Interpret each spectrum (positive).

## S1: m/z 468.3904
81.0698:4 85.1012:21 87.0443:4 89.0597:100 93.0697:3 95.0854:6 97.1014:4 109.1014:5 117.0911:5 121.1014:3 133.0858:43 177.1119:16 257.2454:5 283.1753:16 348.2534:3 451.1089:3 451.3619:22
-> Likely formula C24H50O7 ([M+NH4]+, ion C24H54NO7+). Class: Organooxygen compounds. Elutes at 397 s.
Peak assignments: 451.3619 = C24H51O7+; 283.1753 = C12H27O7+; 117.0911 = C6H13O2+; 109.1014 = C8H13+; 97.1014 = C7H13+; 95.0854 = C7H11+; 87.0443 = C4H7O2+; 85.1012 = C6H13+
Possible structures for C24H50O7 [M+NH4]+ (probability): 0.38 Hexaethylene glycol monododecyl ether, CCCCCCCCCCCCOCCOCCOCCOCCOCCOCCO; 0.05 CCCCCCCCCCC(C)OCCOCCOCCOCCOCCOCCO (in silico); 0.57 other

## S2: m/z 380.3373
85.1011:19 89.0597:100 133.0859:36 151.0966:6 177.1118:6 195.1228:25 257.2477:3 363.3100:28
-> [M+NH4]+ of C20H42O5; probably 3,6,9,12-Tetraoxatetracosan-1-ol, CCCCCCCCCCCCOCCOCCOCCOCCO or a near isomer. Class: Organooxygen compounds. Elutes at 398 s.
Peak assignments: 363.3100 = C20H43O5+; 195.1228 = C8H19O5+; 151.0966 = C6H15O4+; 85.1011 = C6H13+
Possible structures for C20H42O5 [M+NH4]+ (probability): 0.83 3,6,9,12-Tetraoxatetracosan-1-ol, CCCCCCCCCCCCOCCOCCOCCOCCO; 0.06 2-[2-[2-[2-(3-methylundecoxy)ethoxy]ethoxy]ethoxy]ethanol, CCCCCCCCC(C)CCOCCOCCOCCOCCO; 0.11 other

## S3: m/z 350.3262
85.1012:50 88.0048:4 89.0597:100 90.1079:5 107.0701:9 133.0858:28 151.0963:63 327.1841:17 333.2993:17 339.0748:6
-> Tentatively 2-[2-(2-tridecoxyethoxy)ethoxy]ethanol, CCCCCCCCCCCCCOCCOCCOCCO or a related isomer (C19H40O4, [M+NH4]+). Class: Organooxygen compounds. Elutes at 398 s.
Peak assignments: 333.2993 = C19H41O4+; 151.0963 = C6H15O4+; 107.0701 = C4H11O3+; 85.1012 = C6H13+
Possible structures for C19H40O4 [M+NH4]+ (probability): 0.56 2-[2-(2-tridecoxyethoxy)ethoxy]ethanol, CCCCCCCCCCCCCOCCOCCOCCO; 0.44 other

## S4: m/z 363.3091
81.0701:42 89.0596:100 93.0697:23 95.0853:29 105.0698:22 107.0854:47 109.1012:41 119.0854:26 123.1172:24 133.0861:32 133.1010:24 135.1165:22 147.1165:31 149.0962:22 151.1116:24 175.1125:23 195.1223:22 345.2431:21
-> Likely formula C20H42O5 ([M+H]+, ion C20H43O5+). A better scan would help confirm this. Elutes at 400 s.
Peak assignments: 195.1223 = C8H19O5+; 151.1116 = C10H15O+; 149.0962 = C10H13O+; 147.1165 = C11H15+; 135.1165 = C10H15+; 123.1172 = C9H15+; 119.0854 = C9H11+; 109.1012 = C8H13+; 107.0854 = C8H11+; 105.0698 = C8H9+; 95.0853 = C7H11+; 93.0697 = C7H9+; 81.0701 = C6H9+
Possible structures for C20H42O5 [M+H]+ (probability): 0.13 CCCCCCCCCCOCC(C)OCC(C)OCCOCCO (in silico); 0.87 other

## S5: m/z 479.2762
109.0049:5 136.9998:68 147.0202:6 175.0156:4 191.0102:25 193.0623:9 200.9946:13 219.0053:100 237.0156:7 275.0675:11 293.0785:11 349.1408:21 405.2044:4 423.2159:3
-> Tentative formulas, best first: C23H44O8P+ (95% of fragment height); C28H40NaO5+ (95% of fragment height). If right, neutral C23H43O8P, [M+H]+. If C23H44O8P+: fragments: 405.2044 C19H34O7P+, 349.1408 C15H26O7P+, 293.0785 C11H18O7P+, 237.0156 C7H10O7P+, 219.0053 C7H8O6P+, 200.9946 C7H6O5P+, 193.0623 C7H14O4P+, 191.0102 C6H8O5P+, 147.0202 C5H8O3P+, 136.9998 C3H6O4P+, 109.0049 C2H6O3P+. Elutes at 401 s.

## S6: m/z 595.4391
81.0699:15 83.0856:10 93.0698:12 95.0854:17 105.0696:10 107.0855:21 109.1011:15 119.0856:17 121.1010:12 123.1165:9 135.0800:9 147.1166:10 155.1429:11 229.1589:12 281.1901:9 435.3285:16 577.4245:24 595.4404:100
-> Small ions: 155.1429 C10H19O+, 147.1166 C11H15+, 123.1165 C9H15+, 119.0856 C9H11+, 109.1011 C8H13+, 107.0855 C8H11+, 105.0696 C8H9+, 95.0854 C7H11+, 93.0698 C7H9+, 83.0856 C6H11+, 81.0699 C6H9+. Elutes at 401 s.

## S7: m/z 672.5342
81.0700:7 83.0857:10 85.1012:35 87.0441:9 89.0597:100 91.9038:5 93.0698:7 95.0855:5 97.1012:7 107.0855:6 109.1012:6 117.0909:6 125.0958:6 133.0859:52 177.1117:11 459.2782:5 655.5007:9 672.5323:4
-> Small ions: 117.0909 C6H13O2+, 109.1012 C8H13+, 107.0855 C8H11+, 97.1012 C7H13+, 93.0698 C7H9+, 89.0597 C4H9O2+, 87.0441 C4H7O2+, 85.1012 C6H13+, 83.0857 C6H11+, 81.0700 C6H9+. Elutes at 402 s.

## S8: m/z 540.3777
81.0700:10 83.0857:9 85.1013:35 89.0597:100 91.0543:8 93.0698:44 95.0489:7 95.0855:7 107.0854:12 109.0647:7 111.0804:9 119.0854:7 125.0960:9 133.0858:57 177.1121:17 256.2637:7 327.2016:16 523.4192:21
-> Small ions: 119.0854 C9H11+, 111.0804 C7H11O+, 109.0647 C7H9O+, 107.0854 C8H11+, 95.0855 C7H11+, 95.0489 C6H7O+, 93.0698 C7H9+, 91.0543 C7H7+, 89.0597 C4H9O2+, 85.1013 C6H13+, 83.0857 C6H11+, 81.0700 C6H9+. Elutes at 404 s.

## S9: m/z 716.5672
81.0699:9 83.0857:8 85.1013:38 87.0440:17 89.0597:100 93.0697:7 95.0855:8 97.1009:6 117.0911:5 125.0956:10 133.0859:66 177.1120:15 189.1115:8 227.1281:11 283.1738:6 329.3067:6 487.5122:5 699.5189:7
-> Best ion formula, uncertain: C40H78NO9+. This spectrum alone may not be enough to confirm it. Elutes at 404 s.
Peak assignments: 283.1738 = C12H27O7+; 227.1281 = C12H19O4+; 189.1115 = C9H17O4+; 117.0911 = C6H13O2+; 97.1009 = C7H13+; 95.0855 = C7H11+; 93.0697 = C7H9+; 87.0440 = C4H7O2+; 85.1013 = C6H13+; 83.0857 = C6H11+; 81.0699 = C6H9+

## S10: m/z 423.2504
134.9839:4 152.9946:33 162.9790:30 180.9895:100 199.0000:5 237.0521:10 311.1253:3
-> Tentatively dibutyl 2-dibutoxyphosphorylbutanedioate, CCCCOC(=O)CC(C(=O)OCCCC)P(=O)(OCCCC)OCCCC (C20H39O7P, [M+H]+). Class: Organic phosphonic acids and derivatives. Elutes at 405 s.
Peak assignments: 237.0521 = C8H14O6P+; 199.0000 = C4H8O7P+; 180.9895 = C4H6O6P+; 162.9790 = C4H4O5P+; 152.9946 = C3H6O5P+; 134.9839 = C3H4O4P+
Possible structures for C20H39O7P [M+H]+ (probability): 0.64 dibutyl 2-dibutoxyphosphorylbutanedioate, CCCCOC(=O)CC(C(=O)OCCCC)P(=O)(OCCCC)OCCCC; 0.36 other

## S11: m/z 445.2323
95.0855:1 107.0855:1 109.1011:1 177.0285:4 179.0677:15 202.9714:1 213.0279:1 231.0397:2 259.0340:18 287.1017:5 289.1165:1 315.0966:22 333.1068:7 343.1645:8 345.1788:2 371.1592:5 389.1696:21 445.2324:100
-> Tentatively dibutyl 2-dibutoxyphosphorylbutanedioate, CCCCOC(=O)CC(C(=O)OCCCC)P(=O)(OCCCC)OCCCC (C20H39O7P, [M+Na]+). Class: Organic phosphonic acids and derivatives. Elutes at 405 s.
Peak assignments: 445.2324 = C20H39NaO7P+ (precursor); 389.1696 = C16H31NaO7P+; 371.1592 = C16H29NaO6P+; 345.1788 = C15H31NaO5P+; 343.1645 = C15H29NaO5P+; 333.1068 = C12H23NaO7P+; 315.0966 = C12H21NaO6P+; 289.1165 = C11H23NaO5P+; 287.1017 = C11H21NaO5P+; 259.0340 = C8H13NaO6P+; 231.0397 = C7H13NaO5P+; 179.0677 = C8H12NaO3+; 177.0285 = C4H11NaO4P+
Possible structures for C20H39O7P [M+Na]+ (probability): 0.54 dibutyl 2-dibutoxyphosphorylbutanedioate, CCCCOC(=O)CC(C(=O)OCCCC)P(=O)(OCCCC)OCCCC; 0.06 CC(C)COC(=O)CC(C(=O)OCC(C)C)P(=O)(OCC(C)C)OCC(C)C (in silico); 0.40 other

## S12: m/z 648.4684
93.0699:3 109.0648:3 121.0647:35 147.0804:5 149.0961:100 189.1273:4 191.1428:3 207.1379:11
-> Likely formula C34H62O10 ([M+NH4]+, ion C34H66NO10+). A better scan would help confirm this. Elutes at 405 s.
Peak assignments: 207.1379 = C13H19O2+; 189.1273 = C13H17O+; 149.0961 = C10H13O+; 147.0804 = C10H11O+; 121.0647 = C8H9O+

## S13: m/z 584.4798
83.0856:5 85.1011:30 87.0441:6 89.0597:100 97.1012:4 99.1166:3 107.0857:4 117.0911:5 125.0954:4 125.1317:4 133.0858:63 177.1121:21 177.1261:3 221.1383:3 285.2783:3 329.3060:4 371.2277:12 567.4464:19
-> Small ions: 89.0597 C4H9O2+, 87.0441 C4H7O2+, 85.1011 C6H13+, 83.0856 C6H11+. Elutes at 407 s.

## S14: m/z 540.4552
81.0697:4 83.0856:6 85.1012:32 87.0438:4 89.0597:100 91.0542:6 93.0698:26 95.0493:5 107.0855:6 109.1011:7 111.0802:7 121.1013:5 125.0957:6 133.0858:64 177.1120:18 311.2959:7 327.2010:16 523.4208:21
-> Small ions: 111.0802 C7H11O+, 109.1011 C8H13+, 107.0855 C8H11+, 93.0698 C7H9+, 91.0542 C7H7+, 89.0597 C4H9O2+, 85.1012 C6H13+, 83.0856 C6H11+. Elutes at 408 s.

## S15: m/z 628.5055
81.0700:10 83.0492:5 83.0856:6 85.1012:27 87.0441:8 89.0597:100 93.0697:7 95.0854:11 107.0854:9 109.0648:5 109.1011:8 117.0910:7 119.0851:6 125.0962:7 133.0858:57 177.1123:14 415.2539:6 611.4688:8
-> Small ions: 119.0851 C9H11+, 117.0910 C6H13O2+, 109.1011 C8H13+, 109.0648 C7H9O+, 107.0854 C8H11+, 95.0854 C7H11+, 93.0697 C7H9+, 89.0597 C4H9O2+, 87.0441 C4H7O2+, 85.1012 C6H13+, 83.0856 C6H11+, 83.0492 C5H7O+, 81.0700 C6H9+. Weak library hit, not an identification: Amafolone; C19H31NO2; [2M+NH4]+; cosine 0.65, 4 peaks. Elutes at 408 s.

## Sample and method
Source given for the study: Homo sapiens
Mass spectrometer: Q Exactive
Preparation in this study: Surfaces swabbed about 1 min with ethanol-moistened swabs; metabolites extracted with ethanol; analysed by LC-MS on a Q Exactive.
Setting: house
Extract: ethanol
Material: surface swab
Title: Homechem LCMS data
Tags: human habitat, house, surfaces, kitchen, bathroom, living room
